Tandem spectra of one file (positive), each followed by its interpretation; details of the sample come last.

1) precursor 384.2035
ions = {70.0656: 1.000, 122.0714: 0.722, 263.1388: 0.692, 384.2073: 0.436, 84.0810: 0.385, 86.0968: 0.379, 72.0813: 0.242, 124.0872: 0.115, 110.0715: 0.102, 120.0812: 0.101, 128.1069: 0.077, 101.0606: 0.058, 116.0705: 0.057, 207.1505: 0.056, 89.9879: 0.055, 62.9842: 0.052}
Small ions: 120.0812 C8H10N+, 116.0705 C5H10NO2+, 101.0606 C5H9O2+, 86.0968 C5H12N+, 84.0810 C5H10N+, 72.0813 C4H10N+, 70.0656 C4H8N+. No confident formula. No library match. tR 2.5 min.

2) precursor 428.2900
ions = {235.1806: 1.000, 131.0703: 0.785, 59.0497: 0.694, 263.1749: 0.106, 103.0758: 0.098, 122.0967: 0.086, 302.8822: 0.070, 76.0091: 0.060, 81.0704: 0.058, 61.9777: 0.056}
Small ions: 122.0967 C8H12N+, 103.0758 C5H11O2+, 81.0704 C6H9+, 59.0497 C3H7O+. Ranked ion formulas (unconfirmed): C25H38N3O3+ (84% of fragment height). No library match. tR 3.7 min.

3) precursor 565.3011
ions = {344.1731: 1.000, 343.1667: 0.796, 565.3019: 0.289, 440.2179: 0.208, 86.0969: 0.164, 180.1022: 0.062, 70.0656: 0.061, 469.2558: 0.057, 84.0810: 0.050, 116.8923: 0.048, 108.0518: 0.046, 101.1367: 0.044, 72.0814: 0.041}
Small ions: 86.0969 C5H12N+, 70.0656 C4H8N+. No confident formula. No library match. tR 3.5 min.

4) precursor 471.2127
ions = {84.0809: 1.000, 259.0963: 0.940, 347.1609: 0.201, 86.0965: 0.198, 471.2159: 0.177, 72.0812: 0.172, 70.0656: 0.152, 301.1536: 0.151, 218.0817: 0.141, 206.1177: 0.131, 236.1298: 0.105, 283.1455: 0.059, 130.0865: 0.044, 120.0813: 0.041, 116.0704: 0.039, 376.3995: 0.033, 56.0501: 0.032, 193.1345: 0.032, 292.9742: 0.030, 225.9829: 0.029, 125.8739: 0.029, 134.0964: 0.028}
Small ions: 86.0965 C5H12N+, 84.0809 C5H10N+, 72.0812 C4H10N+, 70.0656 C4H8N+. Ranked ion formulas (unconfirmed): C25H31N2O7+ (90% of fragment height). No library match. tR 2.8 min.

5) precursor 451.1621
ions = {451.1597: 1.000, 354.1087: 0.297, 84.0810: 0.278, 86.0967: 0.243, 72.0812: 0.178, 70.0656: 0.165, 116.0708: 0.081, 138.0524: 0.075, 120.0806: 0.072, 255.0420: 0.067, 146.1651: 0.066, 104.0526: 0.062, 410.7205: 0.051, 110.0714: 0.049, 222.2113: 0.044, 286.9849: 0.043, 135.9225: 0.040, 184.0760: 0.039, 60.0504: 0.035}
Small ions: 146.1651 C7H20N3+, 120.0806 C8H10N+, 116.0708 C5H10NO2+, 86.0967 C5H12N+, 84.0810 C5H10N+, 72.0812 C4H10N+, 70.0656 C4H8N+. Ranked ion formulas (unconfirmed): C23H23N4O6+ (76% of fragment height). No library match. tR 2.8 min.

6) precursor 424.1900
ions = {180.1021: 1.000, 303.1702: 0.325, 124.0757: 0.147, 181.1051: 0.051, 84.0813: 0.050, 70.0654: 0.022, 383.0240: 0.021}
Small ions: 84.0813 C5H10N+. Ranked ion formulas (unconfirmed): C20H30N3O5S+ (86% of fragment height). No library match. tR 3.2 min.

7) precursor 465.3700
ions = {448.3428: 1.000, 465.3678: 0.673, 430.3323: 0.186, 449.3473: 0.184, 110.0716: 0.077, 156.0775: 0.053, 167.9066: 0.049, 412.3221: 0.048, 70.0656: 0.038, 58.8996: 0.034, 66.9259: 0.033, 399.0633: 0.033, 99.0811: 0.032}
C27H49N2O4+; most likely C27H48N2O4 as [M+H]+. No structure assigned. Likely class: Steroids and steroid derivatives. tR 3.6 min.
Assigned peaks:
412.3221 C27H42NO2+ (loss of 2 H2O + NH3)
430.3323 C27H44NO3+ (loss of H2O + NH3)
448.3428 C27H46NO4+ (loss of NH3)
465.3678 C27H49N2O4+ (precursor)
Candidates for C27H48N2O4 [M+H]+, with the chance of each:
CC(CCC(=O)NCCCN)C1CCC2C3C(O)C(O)C4CC(O)CCC4(C)C3CCC12C (in silico) 0.15
CC(CCC(=O)NCCCN)C1C(O)CC2C3C(O)CC4CC(O)CCC4(C)C3CCC21C (in silico) 0.04
other 0.81

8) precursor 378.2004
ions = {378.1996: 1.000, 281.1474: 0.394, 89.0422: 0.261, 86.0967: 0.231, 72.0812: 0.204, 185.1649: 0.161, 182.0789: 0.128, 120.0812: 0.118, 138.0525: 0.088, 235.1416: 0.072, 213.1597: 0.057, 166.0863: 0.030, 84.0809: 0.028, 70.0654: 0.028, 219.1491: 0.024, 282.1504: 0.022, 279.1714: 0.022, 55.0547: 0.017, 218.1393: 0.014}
Small ions: 120.0812 C8H10N+, 86.0967 C5H12N+, 84.0809 C5H10N+, 72.0812 C4H10N+, 70.0654 C4H8N+. No confident formula. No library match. tR 3.2 min.

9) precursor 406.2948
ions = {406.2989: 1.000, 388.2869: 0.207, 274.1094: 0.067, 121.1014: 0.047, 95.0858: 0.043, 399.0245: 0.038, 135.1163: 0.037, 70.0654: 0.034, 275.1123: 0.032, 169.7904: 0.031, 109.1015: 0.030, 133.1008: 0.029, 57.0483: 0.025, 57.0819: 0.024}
Small ions: 135.1163 C10H15+, 133.1008 C10H13+, 121.1014 C9H13+, 109.1015 C8H13+, 95.0858 C7H11+, 70.0654 C4H8N+. No confident formula. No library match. tR 3.7 min.

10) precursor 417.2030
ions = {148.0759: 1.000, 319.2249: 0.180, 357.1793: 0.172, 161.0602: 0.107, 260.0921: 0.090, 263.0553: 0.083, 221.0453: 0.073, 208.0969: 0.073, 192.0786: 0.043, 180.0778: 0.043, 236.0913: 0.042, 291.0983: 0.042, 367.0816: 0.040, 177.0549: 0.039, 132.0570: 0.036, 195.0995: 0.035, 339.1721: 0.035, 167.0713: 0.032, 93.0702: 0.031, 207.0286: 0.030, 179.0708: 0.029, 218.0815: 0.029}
Ranked ion formulas (unconfirmed): C22H29N2O6+ (86% of fragment height). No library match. tR 3.8 min.

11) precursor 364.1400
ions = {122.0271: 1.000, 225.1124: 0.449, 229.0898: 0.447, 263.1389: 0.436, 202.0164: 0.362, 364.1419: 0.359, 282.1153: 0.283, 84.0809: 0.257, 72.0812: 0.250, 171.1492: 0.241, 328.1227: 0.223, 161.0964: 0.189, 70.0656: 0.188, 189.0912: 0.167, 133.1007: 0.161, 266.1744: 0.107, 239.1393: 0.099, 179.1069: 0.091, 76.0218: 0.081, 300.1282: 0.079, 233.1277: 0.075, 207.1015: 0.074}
Likely calcium adduct ion: CaC17H26NO5+. tR 2.8 min.

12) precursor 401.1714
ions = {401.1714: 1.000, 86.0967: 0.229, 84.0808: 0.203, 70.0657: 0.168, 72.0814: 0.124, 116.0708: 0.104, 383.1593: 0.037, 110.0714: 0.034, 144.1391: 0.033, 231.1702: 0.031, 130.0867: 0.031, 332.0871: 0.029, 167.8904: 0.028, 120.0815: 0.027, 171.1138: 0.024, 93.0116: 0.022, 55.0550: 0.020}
Ranked ion formulas (unconfirmed): C21H25N2O6+ (83% of fragment height). Top candidate: [M+H]+ of C21H24N2O6. Assuming C21H25N2O6+: fragments: 383.1593 C21H23N2O5+, 171.1138 C8H15N2O2+, 144.1391 C8H18NO+, 130.0867 C6H12NO2+, 120.0815 C8H10N+, 116.0708 C5H10NO2+, 86.0967 C5H12N+, 84.0808 C5H10N+, 72.0814 C4H10N+, 70.0657 C4H8N+, 55.0550 C4H7+. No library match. tR 2.7 min.

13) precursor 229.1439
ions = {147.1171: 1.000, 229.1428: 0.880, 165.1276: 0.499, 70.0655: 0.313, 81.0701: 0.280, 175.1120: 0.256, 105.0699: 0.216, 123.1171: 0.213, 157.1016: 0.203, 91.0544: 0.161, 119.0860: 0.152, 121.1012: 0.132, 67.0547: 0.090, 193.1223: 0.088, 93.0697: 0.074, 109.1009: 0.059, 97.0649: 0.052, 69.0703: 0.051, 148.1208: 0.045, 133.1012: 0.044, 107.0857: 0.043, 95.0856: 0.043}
Mass differences fit 3 H2O to 175.1120, CH2O2 + H2O to 165.1276. Small ions: 123.1171 C9H15+, 121.1012 C9H13+, 109.1009 C8H13+, 93.0697 C7H9+, 81.0701 C6H9+, 70.0655 C4H8N+, 69.0703 C5H9+, 67.0547 C5H7+. No confident formula. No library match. tR 3.4 min.

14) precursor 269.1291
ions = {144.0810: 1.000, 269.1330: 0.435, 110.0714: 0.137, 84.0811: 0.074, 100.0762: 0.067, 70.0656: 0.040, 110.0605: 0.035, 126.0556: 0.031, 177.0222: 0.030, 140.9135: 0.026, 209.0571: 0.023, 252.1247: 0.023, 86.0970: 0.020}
Best ion formula, uncertain: C16H17N2O2+. tR 2.5 min.
Assigned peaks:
84.0811 C5H10N+
100.0762 C5H10NO+
144.0810 C10H10N+
Candidates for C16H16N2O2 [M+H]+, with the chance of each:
4-hydroxy-1-[2-(1H-indol-3-yl)ethyl]-6-methylpyridin-2-one, Cc1cc(O)cc(=O)n1CCc1c[nH]c2ccccc12 0.17
3-hydroxy-1-[2-(1H-indol-3-yl)ethyl]-2-methylpyridin-4-one, Cc1c(O)c(=O)ccn1CCc1c[nH]c2ccccc12 0.03
other 0.80

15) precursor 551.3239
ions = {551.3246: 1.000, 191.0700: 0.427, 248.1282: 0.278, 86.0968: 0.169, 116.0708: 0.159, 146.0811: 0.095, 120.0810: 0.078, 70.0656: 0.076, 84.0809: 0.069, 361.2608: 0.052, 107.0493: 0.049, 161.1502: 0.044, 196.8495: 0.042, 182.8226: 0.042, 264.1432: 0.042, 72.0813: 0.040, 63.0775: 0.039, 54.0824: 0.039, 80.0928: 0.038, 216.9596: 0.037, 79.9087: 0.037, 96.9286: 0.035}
Small ions: 146.0811 C6H12NO3+, 120.0810 C8H10N+, 116.0708 C5H10NO2+, 86.0968 C5H12N+, 84.0809 C5H10N+, 72.0813 C4H10N+, 70.0656 C4H8N+. No confident formula. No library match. tR 3.2 min.

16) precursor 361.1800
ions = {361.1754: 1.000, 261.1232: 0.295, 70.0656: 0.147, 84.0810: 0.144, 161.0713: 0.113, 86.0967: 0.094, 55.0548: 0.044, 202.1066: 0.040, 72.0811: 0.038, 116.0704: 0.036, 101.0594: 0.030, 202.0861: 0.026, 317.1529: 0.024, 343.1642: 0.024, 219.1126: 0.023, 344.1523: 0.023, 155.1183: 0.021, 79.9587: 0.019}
Small ions: 155.1183 C8H15N2O+, 116.0704 C5H10NO2+, 86.0967 C5H12N+, 84.0810 C5H10N+, 72.0811 C4H10N+, 70.0656 C4H8N+, 55.0548 C4H7+. Ranked ion formulas (unconfirmed): C16H29N2O5S+ (85% of fragment height). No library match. tR 2.6 min.

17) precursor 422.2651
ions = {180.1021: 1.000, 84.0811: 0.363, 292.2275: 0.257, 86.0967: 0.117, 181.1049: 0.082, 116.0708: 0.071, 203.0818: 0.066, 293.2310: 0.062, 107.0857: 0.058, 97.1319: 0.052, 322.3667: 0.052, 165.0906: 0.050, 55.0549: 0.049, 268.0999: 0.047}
Small ions: 116.0708 C5H10NO2+, 107.0857 C8H11+, 86.0967 C5H12N+, 84.0811 C5H10N+. Ranked ion formulas (unconfirmed): C22H36N3O5+ (86% of fragment height). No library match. tR 3.5 min.

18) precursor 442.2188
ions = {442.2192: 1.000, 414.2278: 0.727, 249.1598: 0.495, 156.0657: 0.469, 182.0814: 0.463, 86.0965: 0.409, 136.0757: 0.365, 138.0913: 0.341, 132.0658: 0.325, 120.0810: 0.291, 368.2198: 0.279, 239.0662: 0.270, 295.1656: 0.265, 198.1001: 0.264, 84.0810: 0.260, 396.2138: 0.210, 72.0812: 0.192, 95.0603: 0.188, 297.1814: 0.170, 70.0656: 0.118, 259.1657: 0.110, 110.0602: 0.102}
Mass differences fit CH2O2 to 396.2138, C2H2O3 to 368.2198. Small ions: 132.0658 C5H10NO3+, 120.0810 C8H10N+, 95.0603 C5H7N2+, 86.0965 C5H12N+, 84.0810 C5H10N+, 72.0812 C4H10N+, 70.0656 C4H8N+. No confident formula. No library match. tR 3.2 min.

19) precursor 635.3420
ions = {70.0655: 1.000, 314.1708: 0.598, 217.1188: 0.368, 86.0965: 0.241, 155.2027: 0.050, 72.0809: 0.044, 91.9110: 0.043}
Best ion formula, uncertain: C30H47N6O9+. tR 2.8 min.
Assigned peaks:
70.0655 C4H8N+
72.0809 C4H10N+
86.0965 C5H12N+
314.1708 C14H24N3O5+

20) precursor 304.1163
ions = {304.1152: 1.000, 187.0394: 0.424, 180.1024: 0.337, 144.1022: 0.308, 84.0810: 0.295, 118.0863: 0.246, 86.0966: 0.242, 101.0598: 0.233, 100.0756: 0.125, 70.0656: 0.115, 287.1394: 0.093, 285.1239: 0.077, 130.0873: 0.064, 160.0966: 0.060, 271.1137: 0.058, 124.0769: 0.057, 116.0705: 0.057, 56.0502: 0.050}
Small ions: 130.0873 C6H12NO2+, 118.0863 C5H12NO2+, 116.0705 C5H10NO2+, 86.0966 C5H12N+, 84.0810 C5H10N+, 70.0656 C4H8N+, 56.0502 C3H6N+. Ranked ion formulas (unconfirmed): C16H18NO5+ (84% of fragment height). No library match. tR 2.6 min.

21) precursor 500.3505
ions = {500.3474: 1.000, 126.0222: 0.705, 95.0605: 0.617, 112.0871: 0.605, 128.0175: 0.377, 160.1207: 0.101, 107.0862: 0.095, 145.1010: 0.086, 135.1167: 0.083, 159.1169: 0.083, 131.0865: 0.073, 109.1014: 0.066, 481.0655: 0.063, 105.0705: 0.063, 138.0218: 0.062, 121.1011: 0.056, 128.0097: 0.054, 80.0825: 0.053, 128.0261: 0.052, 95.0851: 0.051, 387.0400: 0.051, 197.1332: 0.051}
Small ions: 159.1169 C12H15+, 145.1010 C11H13+, 135.1167 C10H15+, 131.0865 C10H11+, 121.1011 C9H13+, 109.1014 C8H13+, 107.0862 C8H11+, 105.0705 C8H9+, 95.0851 C7H11+, 95.0605 C5H7N2+. No confident formula. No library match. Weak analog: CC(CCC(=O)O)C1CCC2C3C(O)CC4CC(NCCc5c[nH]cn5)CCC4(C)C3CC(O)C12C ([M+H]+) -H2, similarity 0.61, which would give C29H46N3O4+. tR 3.8 min.

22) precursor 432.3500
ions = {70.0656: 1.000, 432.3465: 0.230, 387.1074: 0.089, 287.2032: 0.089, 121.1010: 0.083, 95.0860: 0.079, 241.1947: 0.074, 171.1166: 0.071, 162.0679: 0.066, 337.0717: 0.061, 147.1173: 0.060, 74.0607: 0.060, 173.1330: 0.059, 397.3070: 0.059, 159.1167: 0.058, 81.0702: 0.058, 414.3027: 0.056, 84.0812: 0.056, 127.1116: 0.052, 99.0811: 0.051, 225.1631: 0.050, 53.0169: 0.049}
Small ions: 173.1330 C13H17+, 171.1166 C13H15+, 159.1167 C12H15+, 147.1173 C11H15+, 121.1010 C9H13+, 99.0811 C6H11O+, 95.0860 C7H11+, 84.0812 C5H10N+, 81.0702 C6H9+, 74.0607 C3H8NO+, 70.0656 C4H8N+. Ranked ion formulas (unconfirmed): C24H50NO3S+ (78% of fragment height). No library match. tR 3.9 min.

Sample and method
Source: Rattus norvegicus
MS platform: Q Exactive
Preparation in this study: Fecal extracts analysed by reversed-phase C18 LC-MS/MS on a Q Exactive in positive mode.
Material: feces
Treatment: control diet
Data set: ONR Primary - Rat - fecal
Keywords: ONR, Stool, metabolomics, sleep, GNPS
MassIVE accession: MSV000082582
